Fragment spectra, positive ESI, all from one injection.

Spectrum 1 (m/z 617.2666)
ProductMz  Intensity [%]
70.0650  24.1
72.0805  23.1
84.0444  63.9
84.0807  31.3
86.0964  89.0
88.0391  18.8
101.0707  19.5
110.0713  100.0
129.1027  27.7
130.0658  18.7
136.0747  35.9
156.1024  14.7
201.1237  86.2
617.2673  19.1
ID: Fragments with one fitting formula: 156.1024 C8H14NO2+, 129.1027 C6H13N2O+, 110.0713 C5H8N3+, 101.0707 C4H9N2O+, 88.0391 C3H6NO2+, 86.0964 C5H12N+, 84.0807 C5H10N+, 84.0444 C4H6NO+, 72.0805 C4H10N+, 70.0650 C4H8N+. Formula candidates: C26H41N4O13+ (89% of fragment height). The spectrum may be mixed. Elutes at 6.0 min. CE 32.

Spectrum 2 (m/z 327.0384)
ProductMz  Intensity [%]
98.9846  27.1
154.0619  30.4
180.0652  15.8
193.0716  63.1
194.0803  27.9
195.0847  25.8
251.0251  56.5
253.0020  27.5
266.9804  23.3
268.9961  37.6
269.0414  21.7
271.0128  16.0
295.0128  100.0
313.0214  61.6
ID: Mass differences fit CH4O to 295.0128. Elutes at 6.0 min. CE 32.

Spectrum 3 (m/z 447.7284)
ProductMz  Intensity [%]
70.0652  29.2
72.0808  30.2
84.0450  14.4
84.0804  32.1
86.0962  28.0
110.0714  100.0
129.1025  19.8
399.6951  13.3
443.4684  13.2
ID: Fragments with one fitting formula: 129.1025 C6H13N2O+, 110.0714 C5H8N3+, 86.0962 C5H12N+, 84.0804 C5H10N+, 84.0450 C4H6NO+, 72.0808 C4H10N+, 70.0652 C4H8N+. The spectrum may be mixed. Elutes at 6.0 min. CE 32.

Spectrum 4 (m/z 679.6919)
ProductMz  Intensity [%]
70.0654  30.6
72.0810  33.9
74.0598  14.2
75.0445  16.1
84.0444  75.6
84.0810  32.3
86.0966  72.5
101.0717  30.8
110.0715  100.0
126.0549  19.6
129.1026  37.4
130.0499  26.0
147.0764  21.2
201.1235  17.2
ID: Fragments with one fitting formula: 147.0764 C5H11N2O3+, 130.0499 C5H8NO3+, 129.1026 C6H13N2O+, 126.0549 C6H8NO2+, 110.0715 C5H8N3+, 86.0966 C5H12N+, 84.0810 C5H10N+, 84.0444 C4H6NO+, 75.0445 C3H7O2+, 74.0598 C3H8NO+, 72.0810 C4H10N+, 70.0654 C4H8N+. Elutes at 6.0 min. CE 32.

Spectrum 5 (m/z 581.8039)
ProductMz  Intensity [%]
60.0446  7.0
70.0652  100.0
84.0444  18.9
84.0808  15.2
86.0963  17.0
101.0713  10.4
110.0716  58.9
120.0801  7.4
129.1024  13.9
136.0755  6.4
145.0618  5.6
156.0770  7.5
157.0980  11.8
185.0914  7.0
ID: Fragments with one fitting formula: 156.0770 C6H10N3O2+, 136.0755 C8H10NO+, 129.1024 C6H13N2O+, 110.0716 C5H8N3+, 101.0713 C4H9N2O+, 86.0963 C5H12N+, 84.0808 C5H10N+, 84.0444 C4H6NO+, 70.0652 C4H8N+, 60.0446 C2H6NO+. The spectrum may be mixed. Elutes at 6.0 min. CE 32.

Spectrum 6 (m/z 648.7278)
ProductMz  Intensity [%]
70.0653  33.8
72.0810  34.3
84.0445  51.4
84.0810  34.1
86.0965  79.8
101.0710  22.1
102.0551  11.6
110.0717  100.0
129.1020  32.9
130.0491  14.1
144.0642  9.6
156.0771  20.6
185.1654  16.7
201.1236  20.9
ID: Fragments with one fitting formula: 156.0771 C6H10N3O2+, 129.1020 C6H13N2O+, 110.0717 C5H8N3+, 102.0551 C4H8NO2+, 101.0710 C4H9N2O+, 86.0965 C5H12N+, 84.0810 C5H10N+, 84.0445 C4H6NO+, 72.0810 C4H10N+, 70.0653 C4H8N+. Elutes at 6.1 min. CE 32.

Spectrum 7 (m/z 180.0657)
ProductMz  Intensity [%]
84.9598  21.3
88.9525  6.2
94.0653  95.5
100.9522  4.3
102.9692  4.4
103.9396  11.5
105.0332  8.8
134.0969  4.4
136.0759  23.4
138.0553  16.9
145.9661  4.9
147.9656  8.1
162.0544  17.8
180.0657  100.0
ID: [M+H]+ of C9H9NO3; best candidate, uncertain: 4-Acetamidobenzoic acid, CC(=O)Nc1ccc(C(=O)O)cc1. Class: Benzene and substituted derivatives. Elutes at 6.1 min. CE 32.
Candidates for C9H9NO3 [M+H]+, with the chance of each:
0.58 4-Acetamidobenzoic acid, CC(=O)Nc1ccc(C(=O)O)cc1
0.04 3-acetamidobenzoic acid, CC(=O)Nc1cccc(C(=O)O)c1
0.03 (4-acetylphenyl)carbamic acid, CC(=O)c1ccc(NC(=O)O)cc1
0.35 other
Peaks:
180.0657 = precursor
162.0544 = C9H8NO2+ (loss of H2O)
138.0553 = C7H8NO2+ (loss of C2H2O)
136.0759 = C8H10NO+ (loss of CO2)
105.0332 = C7H5O+ (loss of C2H5NO2)
94.0653 = C6H8N+ (loss of C3H2O3)

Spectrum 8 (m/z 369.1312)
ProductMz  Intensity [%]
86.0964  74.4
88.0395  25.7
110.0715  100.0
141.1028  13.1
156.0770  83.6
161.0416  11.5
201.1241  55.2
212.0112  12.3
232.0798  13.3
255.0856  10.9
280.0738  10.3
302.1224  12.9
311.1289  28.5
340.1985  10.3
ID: Fragments with one fitting formula: 156.0770 C6H10N3O2+, 141.1028 C7H13N2O+, 110.0715 C5H8N3+, 88.0395 C3H6NO2+, 86.0964 C5H12N+. Elutes at 6.1 min. CE 32.

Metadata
Mass spectrometer: Thermo Q Exactive HF-X Orbitrap
Sample: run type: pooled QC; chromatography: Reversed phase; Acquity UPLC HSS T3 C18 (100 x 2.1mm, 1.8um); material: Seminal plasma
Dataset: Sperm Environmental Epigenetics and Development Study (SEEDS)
